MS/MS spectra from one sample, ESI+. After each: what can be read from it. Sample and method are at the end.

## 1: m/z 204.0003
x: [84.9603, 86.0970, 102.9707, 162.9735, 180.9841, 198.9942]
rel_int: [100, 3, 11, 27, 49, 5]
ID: Reads as inorganic or metal-containing ion. Eluted at 1.6 min.

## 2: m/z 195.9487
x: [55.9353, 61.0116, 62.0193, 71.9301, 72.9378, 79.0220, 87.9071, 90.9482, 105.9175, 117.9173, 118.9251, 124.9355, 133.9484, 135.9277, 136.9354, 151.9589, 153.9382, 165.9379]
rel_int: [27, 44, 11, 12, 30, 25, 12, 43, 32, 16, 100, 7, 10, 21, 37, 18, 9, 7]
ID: Reads as inorganic or metal-containing ion. Eluted at 1.6 min.

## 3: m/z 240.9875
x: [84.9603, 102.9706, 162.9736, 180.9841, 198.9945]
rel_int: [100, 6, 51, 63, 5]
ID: Reads as inorganic or metal-containing ion. Eluted at 1.6 min.

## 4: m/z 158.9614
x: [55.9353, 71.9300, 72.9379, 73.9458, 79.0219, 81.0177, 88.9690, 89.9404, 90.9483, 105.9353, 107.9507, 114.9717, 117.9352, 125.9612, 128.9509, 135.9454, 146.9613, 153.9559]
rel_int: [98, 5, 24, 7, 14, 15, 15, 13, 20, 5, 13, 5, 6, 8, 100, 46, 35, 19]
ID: Reads as inorganic or metal-containing ion. Eluted at 1.6 min.

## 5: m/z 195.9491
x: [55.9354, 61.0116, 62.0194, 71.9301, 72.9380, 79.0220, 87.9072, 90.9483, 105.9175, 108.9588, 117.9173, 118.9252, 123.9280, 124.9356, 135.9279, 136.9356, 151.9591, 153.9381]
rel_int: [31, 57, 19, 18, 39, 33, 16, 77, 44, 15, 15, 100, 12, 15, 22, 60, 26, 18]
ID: Reads as inorganic or metal-containing ion. Eluted at 1.6 min.

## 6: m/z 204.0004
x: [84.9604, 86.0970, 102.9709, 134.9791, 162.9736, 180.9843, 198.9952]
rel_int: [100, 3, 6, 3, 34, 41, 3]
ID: Reads as inorganic or metal-containing ion. Eluted at 1.6 min.

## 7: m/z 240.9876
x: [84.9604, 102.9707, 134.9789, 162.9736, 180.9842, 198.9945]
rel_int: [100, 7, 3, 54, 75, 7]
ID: Reads as inorganic or metal-containing ion. Eluted at 1.6 min.

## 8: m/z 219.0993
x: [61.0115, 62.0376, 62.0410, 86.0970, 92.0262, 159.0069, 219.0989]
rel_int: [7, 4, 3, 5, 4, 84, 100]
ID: Tentative composition C11H16NaO3+. This scan alone may not settle the call. Eluted at 1.7 min.

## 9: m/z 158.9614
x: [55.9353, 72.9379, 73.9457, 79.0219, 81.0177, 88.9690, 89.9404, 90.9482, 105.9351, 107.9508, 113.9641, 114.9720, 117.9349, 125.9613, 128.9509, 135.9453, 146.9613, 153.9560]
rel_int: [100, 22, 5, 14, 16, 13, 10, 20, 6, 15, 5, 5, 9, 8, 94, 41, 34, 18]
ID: Reads as inorganic or metal-containing ion. Eluted at 1.7 min.

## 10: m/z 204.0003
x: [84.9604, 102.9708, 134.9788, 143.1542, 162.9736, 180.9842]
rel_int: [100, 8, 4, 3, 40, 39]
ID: Reads as inorganic or metal-containing ion. Eluted at 1.7 min.

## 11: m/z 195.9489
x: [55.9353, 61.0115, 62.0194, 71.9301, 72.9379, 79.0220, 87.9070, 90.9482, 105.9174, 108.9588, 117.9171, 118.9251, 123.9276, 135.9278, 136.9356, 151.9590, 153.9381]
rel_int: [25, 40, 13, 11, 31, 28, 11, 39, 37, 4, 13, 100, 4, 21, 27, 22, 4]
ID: Reads as inorganic or metal-containing ion. Eluted at 1.7 min.

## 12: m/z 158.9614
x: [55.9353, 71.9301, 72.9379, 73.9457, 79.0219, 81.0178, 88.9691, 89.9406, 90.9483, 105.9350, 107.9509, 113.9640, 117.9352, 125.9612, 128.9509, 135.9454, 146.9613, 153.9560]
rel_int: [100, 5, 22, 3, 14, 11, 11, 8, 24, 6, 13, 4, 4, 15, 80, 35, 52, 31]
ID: Reads as inorganic or metal-containing ion. Eluted at 1.7 min.

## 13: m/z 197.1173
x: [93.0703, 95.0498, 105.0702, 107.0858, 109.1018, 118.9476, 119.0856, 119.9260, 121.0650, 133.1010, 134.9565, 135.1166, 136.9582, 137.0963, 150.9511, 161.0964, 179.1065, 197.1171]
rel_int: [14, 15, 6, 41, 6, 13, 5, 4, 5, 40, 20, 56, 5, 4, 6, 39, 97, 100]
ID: [M+H]+ of C11H16O3, probably Loliolide, CC1(C)CC(O)CC2(C)OC(=O)C=C12. Eluted at 1.7 min.
Candidates for C11H16O3 [M+H]+, with the chance of each: Loliolide, CC1(C)CC(O)CC2(C)OC(=O)C=C12, p=0.83 | not listed, p=0.17
Peak assignments: 93.0703 = C7H9+ (C4H8O3 lost) | 95.0498 = C6H7O+ (C5H10O2 lost) | 105.0702 = C8H9+ (C3H8O3 lost) | 107.0858 = C8H11+ (C3H6O3 lost) | 109.1018 = C8H13+ (C3H4O3 lost) | 119.0856 = C9H11+ (C2H6O3 lost) | 121.0650 = C8H9O+ (C3H8O2 lost) | 133.1010 = C10H13+ (CH2O2 + H2O lost) | 135.1166 = C10H15+ (CH2O3 lost) | 137.0963 = C9H13O+ (C2H4O2 lost) | 161.0964 = C11H13O+ (2 H2O lost) | 179.1065 = C11H15O2+ (H2O lost) | 197.1171 = C11H17O3+ (precursor)

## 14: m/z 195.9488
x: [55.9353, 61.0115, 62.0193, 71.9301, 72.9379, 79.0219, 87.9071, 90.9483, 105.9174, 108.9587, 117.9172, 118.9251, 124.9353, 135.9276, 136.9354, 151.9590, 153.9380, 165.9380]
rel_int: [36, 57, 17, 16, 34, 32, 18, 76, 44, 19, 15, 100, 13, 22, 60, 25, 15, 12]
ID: Reads as inorganic or metal-containing ion. Eluted at 1.7 min.

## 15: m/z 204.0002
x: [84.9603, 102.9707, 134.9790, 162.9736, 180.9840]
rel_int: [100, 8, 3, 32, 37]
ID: Reads as inorganic or metal-containing ion. Eluted at 1.7 min.

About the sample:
Species: Baliospermum solanifolium
Instrument: Q Exactive
Preparation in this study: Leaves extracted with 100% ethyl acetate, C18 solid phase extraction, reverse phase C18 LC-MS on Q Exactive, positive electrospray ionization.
Sample: method: Q Exactive, reverse phase C18, ESI positive; extract: ethyl acetate (100%); material: leaves
Data set: sdiv ecometabolomics toydataset
Repository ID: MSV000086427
